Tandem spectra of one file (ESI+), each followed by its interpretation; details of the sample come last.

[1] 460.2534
81.0697 9 (C6H9+)
84.0806 8 (C5H10N+)
102.0912 9 (C5H12NO+)
115.0387 7 (C5H7O3+)
123.1165 34 (C9H15+)
145.0492 7 (C6H9O4+)
159.0648 21 (C7H11O4+)
216.1226 100 (C10H18NO4+)
246.1330 42 (C11H20NO5+)
460.2530 56 (precursor)
Assignment: Ion formula probably C22H38NO9+. (p = 0.87). Retention 180 s.

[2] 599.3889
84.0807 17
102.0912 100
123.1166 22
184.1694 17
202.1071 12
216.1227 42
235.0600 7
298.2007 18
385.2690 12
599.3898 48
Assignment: Candidate ion formulas, none certain: C31H55N2O9+ (score 0.65, explains 100%). Assuming C31H55N2O9+: main product ions: 385.2690 C20H37N2O5+, 298.2007 C16H28NO4+, 235.0600 C12H11O5+, 216.1227 C10H18NO4+, 202.1071 C9H16NO4+, 184.1694 C11H22NO+, 123.1166 C9H15+, 102.0912 C5H12NO+, 84.0807 C5H10N+. Retention 185 s.

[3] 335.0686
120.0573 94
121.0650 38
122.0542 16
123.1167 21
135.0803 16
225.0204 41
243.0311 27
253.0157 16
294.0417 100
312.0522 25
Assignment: Candidate ion formulas, none certain: C15H15N2O5S+ (score 0.60, explains 77%); C18H12ClN4O+ (score 0.40, explains 72%). If right, neutral C15H14N2O5S, [M+H]+. Assuming C15H15N2O5S+: peaks explained: 294.0417 C13H12NO5S+, 253.0157 C11H9O5S+, 243.0311 C10H11O5S+, 225.0204 C10H9O4S+, 135.0803 C9H11O+, 121.0650 C8H9O+. Retention 185 s.

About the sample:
MS platform: Q Exactive
Method: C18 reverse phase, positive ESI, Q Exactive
Run type: pooled QC
Title: Chemical and Genetic Fungal Diversity
Tags: LCMS, ALTERNARIA
